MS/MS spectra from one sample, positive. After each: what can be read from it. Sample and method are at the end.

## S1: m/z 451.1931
84.0438 / 9.82 "C4H6NO+", 96.0438 / 6.76 "C5H6NO+", 126.0545 / 100.00 "C6H8NO2+", 138.0545 / 91.99 "C7H8NO2+", 144.0651 / 45.68 "C6H10NO3+", 162.0754 / 7.75 "C6H12NO4+", 168.0649 / 36.18 "C8H10NO3+", 186.0755 / 35.96 "C8H12NO4+", 204.0860 / 63.62 "C8H14NO5+", 230.1017 / 53.32 "C10H16NO5+", 248.1121 / 65.58 "C10H18NO6+", 251.1025 / 6.74, 305.1244 / 9.28, 355.1484 / 7.02 "C16H23N2O7+ (loss of C2H8O4)"
-> Tentative composition C18H31N2O11+. RT 1.5 min.

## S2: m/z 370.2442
152.0709 / 1.67, 153.0745 / 1.51, 176.1275 / 2.20 "C8H18NO3+", 202.1432 / 2.46 "C10H20NO3+", 220.1541 / 9.44 "C10H22NO4+", 264.1802 / 51.90 "C12H26NO5+ (piece *CCN(CCOCCO)CCOCCOCCO)", 308.2063 / 18.13 "C14H30NO6+ (loss of C2H6O2)", 352.1423 / 1.09, 352.2294 / 1.43, 370.2427 / 100.00 "C16H36NO8+ precursor"
-> Likely OCCOCCOCCN(CCOCCO)CCOCCOCCO (C16H35NO8, [M+H]+). Class: Benzene and substituted derivatives. RT 1.6 min.
Structure candidates for C16H35NO8 [M+H]+, most likely first: OCCOCCOCCN(CCOCCO)CCOCCOCCO: 0.71; something else: 0.29

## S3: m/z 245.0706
60.0441 / 5.30 "C2H6NO+", 70.0284 / 13.53 "C3H4NO+", 88.0389 / 24.90 "C3H6NO2+", 126.0117 / 100.00 "C4H4N3S+", 200.1280 / 4.73, 227.0593 / 20.14 "C8H11N4O2S+ (loss of H2O)", 245.0709 / 23.27 "C8H13N4O3S+ precursor"
-> [M+H]+ of C8H12N4O3S; best candidate, uncertain: CON=C(C(=O)NCCO)c1csc(N)n1. RT 1.8 min.
Structure candidates for C8H12N4O3S [M+H]+, most likely first: CON=C(C(=O)NCCO)c1csc(N)n1: 0.53; something else: 0.47

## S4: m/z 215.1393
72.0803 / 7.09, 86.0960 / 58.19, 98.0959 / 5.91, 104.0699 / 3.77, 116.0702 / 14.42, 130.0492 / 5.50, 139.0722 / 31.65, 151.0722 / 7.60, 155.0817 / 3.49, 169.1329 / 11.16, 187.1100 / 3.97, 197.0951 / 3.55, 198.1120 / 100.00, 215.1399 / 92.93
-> Mass differences fit NH3 to 198.1120, CH2O2 to 169.1329, C5H7NO3 to 86.0960. Small ions: 169.1329 C9H17N2O+, 130.0492 C5H8NO3+, 116.0702 C5H10NO2+, 98.0959 C6H12N+, 86.0960 C5H12N+, 72.0803 C4H10N+. No formula scored well. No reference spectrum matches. RT 1.8 min.

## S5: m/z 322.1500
126.0543 / 18.40 "C6H8NO2+", 130.0862 / 13.45 "C6H12NO2+", 138.0546 / 100.00 "C7H8NO2+", 144.0653 / 18.38 "C6H10NO3+", 168.0646 / 22.18 "C8H10NO3+", 186.0762 / 21.37 "C8H12NO4+", 192.1012 / 27.82 "C11H14NO2+", 207.0224 / 10.83, 262.0278 / 19.86, 262.1308 / 15.13, 276.0977 / 25.90, 294.1372 / 11.26, 304.0869 / 10.69, 304.1219 / 22.84
-> Likely formula C13H23NO8 ([M+H]+, ion C13H24NO8+). Class: Organooxygen compounds. A better scan would help confirm this. RT 1.9 min.
Structure candidates for C13H23NO8 [M+H]+, most likely first: COC(=O)C(C)OC1C(O)C(CO)OC(OC)C1NC(C)=O: 0.30; CC(=O)NC1C(OCCCCC(=O)O)OC(CO)C(O)C1O: 0.03; something else: 0.67

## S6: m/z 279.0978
69.0331 / 7.32 "C4H5O+", 87.0435 / 17.83 "C4H7O2+", 111.0435 / 7.03 "C6H7O2+", 116.0700 / 19.54 "C5H10NO2+", 120.0802 / 32.57 "C8H10N+", 132.0649 / 38.59 "C5H10NO3+", 136.0752 / 19.21 "C8H10NO+", 146.0593 / 5.90 "C9H8NO+", 233.0922 / 6.94 "C12H13N2O3+ (loss of CH2O2)", 233.1289 / 6.17, 251.1000 / 5.54, 261.0856 / 16.83 "C13H13N2O4+ (loss of H2O)", 261.1230 / 32.25, 279.0948 / 100.00 "C13H15N2O5+ precursor"
-> Likely formula C13H14N2O5 ([M+H]+, ion C13H15N2O5+). Class: Carboxylic acids and derivatives. RT 2.0 min.

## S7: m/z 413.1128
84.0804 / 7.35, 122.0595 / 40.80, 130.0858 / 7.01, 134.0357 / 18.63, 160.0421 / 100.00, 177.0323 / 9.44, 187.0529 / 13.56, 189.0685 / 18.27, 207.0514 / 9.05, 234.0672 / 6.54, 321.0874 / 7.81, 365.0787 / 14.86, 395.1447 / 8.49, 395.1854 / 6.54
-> Small ions: 130.0858 C6H12NO2+, 122.0595 C7H8NO+, 84.0804 C5H10N+. No formula scored well. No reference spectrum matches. RT 2.1 min.

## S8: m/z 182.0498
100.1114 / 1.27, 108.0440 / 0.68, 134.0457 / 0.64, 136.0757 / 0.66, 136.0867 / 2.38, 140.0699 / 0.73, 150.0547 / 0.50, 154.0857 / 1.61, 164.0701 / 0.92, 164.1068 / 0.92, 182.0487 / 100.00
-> Tentative composition C6H8N5S+. This spectrum alone may not be enough to confirm it. RT 2.1 min.

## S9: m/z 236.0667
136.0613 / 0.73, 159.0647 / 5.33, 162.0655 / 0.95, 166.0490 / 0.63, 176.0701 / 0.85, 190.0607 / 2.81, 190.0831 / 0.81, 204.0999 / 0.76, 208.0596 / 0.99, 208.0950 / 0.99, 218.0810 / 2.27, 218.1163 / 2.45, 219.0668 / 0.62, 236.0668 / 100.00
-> Tentative composition C10H10N3O4+. This spectrum alone may not be enough to confirm it. RT 2.1 min.

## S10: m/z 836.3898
126.0545 / 9.50 "C6H8NO2+", 128.0699 / 13.55 "C6H10NO2+", 138.0545 / 9.62 "C7H8NO2+", 173.0915 / 100.00 "C7H13N2O3+", 239.1017 / 27.66 "C11H15N2O4+", 244.1283 / 11.18, 284.1231 / 10.96, 301.1384 / 14.21, 302.1336 / 69.38, 316.1493 / 16.67, 347.1920 / 12.07 "C14H27N4O6+", 373.1707 / 18.25, 445.1916 / 11.56, 516.2284 / 19.31
-> Likely formula C34H57N7O17 ([M+H]+, ion C34H58N7O17+). Class: Carboxylic acids and derivatives. RT 2.2 min.

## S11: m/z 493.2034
84.0812 / 12.19 "C5H10N+", 126.0545 / 27.71 "C6H8NO2+", 128.0700 / 11.60 "C6H10NO2+", 130.0866 / 18.03 "C6H12NO2+", 138.0544 / 100.00 "C7H8NO2+", 144.0653 / 29.56 "C6H10NO3+", 168.0655 / 45.95 "C8H10NO3+", 186.0752 / 41.38 "C8H12NO4+", 204.0865 / 42.88 "C8H14NO5+", 206.0807 / 92.05 "C11H12NO3+", 301.1535 / 29.48 "C17H21N2O3+", 335.9716 / 11.19, 352.1392 / 17.56 "C17H22NO7+", 475.1777 / 19.66
-> Likely formula C20H32N2O12 ([M+H]+, ion C20H33N2O12+). RT 2.3 min.

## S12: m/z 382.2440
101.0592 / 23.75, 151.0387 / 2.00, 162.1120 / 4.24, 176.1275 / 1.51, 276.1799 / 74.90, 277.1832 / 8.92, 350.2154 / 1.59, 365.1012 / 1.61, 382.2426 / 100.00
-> Ranked ion formulas (unconfirmed): C17H36NO8+ (78% of fragment height). Under C17H36NO8+: fragments: 276.1799 C13H26NO5+, 162.1120 C7H16NO3+, 101.0592 C5H9O2+. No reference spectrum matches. RT 2.4 min.

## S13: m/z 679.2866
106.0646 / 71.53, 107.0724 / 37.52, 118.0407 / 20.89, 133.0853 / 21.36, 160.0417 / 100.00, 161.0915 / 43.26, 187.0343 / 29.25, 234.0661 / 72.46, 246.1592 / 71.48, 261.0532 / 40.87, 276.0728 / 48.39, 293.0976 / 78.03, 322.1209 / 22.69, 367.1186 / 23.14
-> Small ions: 161.0915 C6H13N2O3+, 133.0853 C6H13O3+, 106.0646 C7H8N+. No formula scored well. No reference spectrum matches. RT 2.6 min.

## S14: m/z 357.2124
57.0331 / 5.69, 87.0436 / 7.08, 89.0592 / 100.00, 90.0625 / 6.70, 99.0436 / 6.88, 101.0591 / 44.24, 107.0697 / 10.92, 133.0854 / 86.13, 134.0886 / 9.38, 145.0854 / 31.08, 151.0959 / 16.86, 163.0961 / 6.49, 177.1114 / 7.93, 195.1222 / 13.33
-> Ranked ion formulas (unconfirmed): C15H33O9+ (84% of fragment height). The first would be C15H32O9 as [M+H]+. Under C15H33O9+: fragment formulas: 195.1222 C8H19O5+, 177.1114 C8H17O4+, 163.0961 C7H15O4+, 151.0959 C6H15O4+, 145.0854 C7H13O3+, 133.0854 C6H13O3+, 107.0697 C4H11O3+, 101.0591 C5H9O2+, 99.0436 C5H7O2+, 89.0592 C4H9O2+, 87.0436 C4H7O2+, 57.0331 C3H5O+. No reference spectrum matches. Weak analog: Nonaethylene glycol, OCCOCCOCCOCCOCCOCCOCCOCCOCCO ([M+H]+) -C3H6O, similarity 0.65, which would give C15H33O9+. RT 2.7 min.

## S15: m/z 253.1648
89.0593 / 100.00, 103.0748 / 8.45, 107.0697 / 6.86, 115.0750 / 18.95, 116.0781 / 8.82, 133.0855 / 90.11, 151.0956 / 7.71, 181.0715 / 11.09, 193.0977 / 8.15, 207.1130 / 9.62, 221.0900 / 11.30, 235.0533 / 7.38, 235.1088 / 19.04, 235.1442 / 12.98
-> Small ions: 133.0855 C6H13O3+, 107.0697 C4H11O3+, 89.0593 C4H9O2+. Ranked ion formulas (unconfirmed): C11H25O6+ (48% of fragment height). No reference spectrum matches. RT 2.8 min.

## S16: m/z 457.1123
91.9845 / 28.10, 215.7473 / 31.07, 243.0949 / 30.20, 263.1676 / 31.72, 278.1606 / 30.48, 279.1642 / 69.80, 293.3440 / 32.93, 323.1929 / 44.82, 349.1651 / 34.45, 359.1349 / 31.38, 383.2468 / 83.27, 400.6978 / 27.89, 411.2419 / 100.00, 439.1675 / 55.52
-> Ion formula C17H22N4O9P+; adduct and structure open. A better scan would help confirm this. RT 2.8 min.

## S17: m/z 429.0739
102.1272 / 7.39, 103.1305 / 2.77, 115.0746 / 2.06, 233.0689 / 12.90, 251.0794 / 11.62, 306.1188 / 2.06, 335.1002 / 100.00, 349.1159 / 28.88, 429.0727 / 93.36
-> Mass differences fit SO3 to 349.1159. Small ions: 102.1272 C6H16N+. No formula scored well. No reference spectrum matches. RT 2.9 min.

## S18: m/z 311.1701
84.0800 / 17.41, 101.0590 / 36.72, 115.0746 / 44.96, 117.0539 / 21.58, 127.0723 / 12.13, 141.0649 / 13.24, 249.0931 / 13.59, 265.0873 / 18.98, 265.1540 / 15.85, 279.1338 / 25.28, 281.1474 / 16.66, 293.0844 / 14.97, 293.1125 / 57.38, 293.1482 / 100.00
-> Small ions: 141.0649 C6H9N2O2+, 117.0539 C5H9O3+, 84.0800 C5H10N+. No formula scored well. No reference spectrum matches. RT 2.9 min.

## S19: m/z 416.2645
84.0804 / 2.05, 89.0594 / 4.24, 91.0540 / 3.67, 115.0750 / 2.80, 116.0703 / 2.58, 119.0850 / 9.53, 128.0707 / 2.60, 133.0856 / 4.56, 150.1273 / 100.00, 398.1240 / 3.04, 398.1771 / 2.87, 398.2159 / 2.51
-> Ranked ion formulas (unconfirmed): C21H38NO7+ (85% of fragment height). Under C21H38NO7+: assigned ions: 150.1273 C10H16N+, 133.0856 C6H13O3+, 119.0850 C9H11+, 89.0594 C4H9O2+. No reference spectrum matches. RT 3.0 min.

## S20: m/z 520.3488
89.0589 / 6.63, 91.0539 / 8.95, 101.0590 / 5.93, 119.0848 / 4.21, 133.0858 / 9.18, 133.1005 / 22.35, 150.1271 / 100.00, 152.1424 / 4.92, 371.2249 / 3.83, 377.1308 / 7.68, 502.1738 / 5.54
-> Ranked ion formulas (unconfirmed): C26H50NO9+ (86% of fragment height). Under C26H50NO9+: fragments: 152.1424 C10H18N+, 150.1271 C10H16N+, 133.1005 C10H13+, 133.0858 C6H13O3+, 119.0848 C9H11+, 101.0590 C5H9O2+, 91.0539 C7H7+, 89.0589 C4H9O2+. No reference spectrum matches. RT 3.3 min.

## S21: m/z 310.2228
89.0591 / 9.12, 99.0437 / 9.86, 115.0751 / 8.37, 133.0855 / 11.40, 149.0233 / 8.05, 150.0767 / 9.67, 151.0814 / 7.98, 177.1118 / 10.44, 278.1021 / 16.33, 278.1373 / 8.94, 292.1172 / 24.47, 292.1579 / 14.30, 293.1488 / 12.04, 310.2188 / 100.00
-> Small ions: 150.0767 C6H8N5+, 133.0855 C6H13O3+, 99.0437 C5H7O2+, 89.0591 C4H9O2+. No formula scored well. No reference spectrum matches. RT 3.3 min.

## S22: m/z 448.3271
135.1164 / 12.05 "C10H15+", 152.1428 / 100.00 "C10H18N+"
-> Tentative composition C23H46NO7+. RT 3.3 min.

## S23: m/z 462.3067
135.1163 / 13.28 "C10H15+", 136.1196 / 2.25, 152.1429 / 100.00 "C10H18N+", 153.1461 / 14.79
-> Tentatively the lipid HexCer 17:1;O2 (C23H43NO8, [M+H]+). RT 3.4 min.

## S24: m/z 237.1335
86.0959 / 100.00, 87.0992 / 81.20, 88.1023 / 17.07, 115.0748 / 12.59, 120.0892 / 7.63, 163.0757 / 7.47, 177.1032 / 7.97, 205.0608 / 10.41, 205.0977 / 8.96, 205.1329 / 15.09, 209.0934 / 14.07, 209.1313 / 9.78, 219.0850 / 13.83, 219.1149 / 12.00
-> Small ions: 115.0748 C6H11O2+, 86.0959 C5H12N+. No formula scored well. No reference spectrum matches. RT 3.5 min.

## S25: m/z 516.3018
87.0434 / 32.13 "C4H7O2+", 89.0591 / 84.47 "C4H9O2+", 99.0434 / 34.84 "C5H7O2+", 107.0695 / 11.26 "C4H11O3+", 111.0434 / 31.05 "C6H7O2+", 125.0589 / 13.18 "C7H9O2+", 131.0697 / 13.24 "C6H11O3+", 133.0853 / 100.00 "C6H13O3+", 151.0957 / 12.44 "C6H15O4+", 155.0696 / 41.65 "C8H11O3+", 173.0794 / 10.71 "C8H13O4+", 175.0958 / 10.73 "C8H15O4+", 177.1114 / 19.25 "C8H17O4+", 305.1580 / 14.16
-> Tentative composition C22H46NO12+. RT 3.6 min.
Structure candidates for C22H42O12 [M+NH4]+, most likely first: OCCOCCOCCOCCOC1COC2C(OCCOCCOCCOCCO)COC12: 0.28; O=C(CCCCC(=O)OCCOCCOCCOCCO)OCCOCCOCCOCCO: 0.06; OCCOCCOCCOCCOCCOC1COC2C(OCCOCCOCCO)COC12 (in silico): 0.03; something else: 0.63

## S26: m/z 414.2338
87.0436 / 4.47 "C4H7O2+", 101.0590 / 4.04 "C5H9O2+", 103.0385 / 23.78 "C4H7O3+", 103.0748 / 6.02 "C5H11O2+", 115.0751 / 7.50 "C6H11O2+", 117.0541 / 100.00 "C5H9O3+", 118.0577 / 8.61, 144.1015 / 4.62, 157.0597 / 4.24, 161.0804 / 18.29 "C7H13O4+", 248.8562 / 3.70, 337.0586 / 4.21, 396.1066 / 4.06, 397.2037 / 9.25 "C17H33O10+ (loss of NH3)"
-> Tentatively COC(=O)CCOCCOCCOCCOCCOCCOCC(=O)OC or a related isomer (C17H32O10, [M+NH4]+). Class: Carboxylic acids and derivatives. RT 3.7 min.

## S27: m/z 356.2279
87.0435 / 100.00 "C4H7O2+", 88.0468 / 5.61, 89.0591 / 9.53 "C4H9O2+", 113.0592 / 9.32 "C6H9O2+", 131.0698 / 39.11 "C6H11O3+", 132.0732 / 3.11, 133.0854 / 7.28 "C6H13O3+", 157.0854 / 3.77, 175.0959 / 11.38 "C8H15O4+", 201.1117 / 3.52, 219.1221 / 12.92, 307.1743 / 3.88, 324.2009 / 9.99 "C14H30NO7+ (loss of CH4O)", 356.2241 / 15.86 "C15H34NO8+ precursor"
-> Likely formula C15H30O8 ([M+NH4]+, ion C15H34NO8+). RT 4.0 min.

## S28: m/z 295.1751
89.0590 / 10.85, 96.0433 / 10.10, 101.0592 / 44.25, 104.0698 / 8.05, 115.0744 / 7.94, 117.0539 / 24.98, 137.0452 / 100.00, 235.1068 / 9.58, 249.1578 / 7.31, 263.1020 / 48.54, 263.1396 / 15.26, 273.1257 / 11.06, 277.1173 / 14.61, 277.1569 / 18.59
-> Small ions: 137.0452 C5H5N4O+, 117.0539 C5H9O3+, 104.0698 C4H10NO2+, 101.0592 C5H9O2+, 89.0590 C4H9O2+. No formula scored well. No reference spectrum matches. RT 4.0 min.

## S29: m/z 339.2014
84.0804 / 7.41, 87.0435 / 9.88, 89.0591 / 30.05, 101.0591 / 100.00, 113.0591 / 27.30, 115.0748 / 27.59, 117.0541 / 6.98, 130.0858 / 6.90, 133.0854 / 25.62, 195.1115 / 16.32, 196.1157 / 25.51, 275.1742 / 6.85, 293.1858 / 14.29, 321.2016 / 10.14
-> Small ions: 133.0854 C6H13O3+, 130.0858 C6H12NO2+, 117.0541 C5H9O3+, 115.0748 C6H11O2+, 113.0591 C6H9O2+, 89.0591 C4H9O2+, 87.0435 C4H7O2+, 84.0804 C5H10N+. Ranked ion formulas (unconfirmed): C15H31O8+ (52% of fragment height). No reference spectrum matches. RT 4.2 min.

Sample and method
Source given for the study: environmental samples
Acquired on: LTQ Orbitrap Elite
Study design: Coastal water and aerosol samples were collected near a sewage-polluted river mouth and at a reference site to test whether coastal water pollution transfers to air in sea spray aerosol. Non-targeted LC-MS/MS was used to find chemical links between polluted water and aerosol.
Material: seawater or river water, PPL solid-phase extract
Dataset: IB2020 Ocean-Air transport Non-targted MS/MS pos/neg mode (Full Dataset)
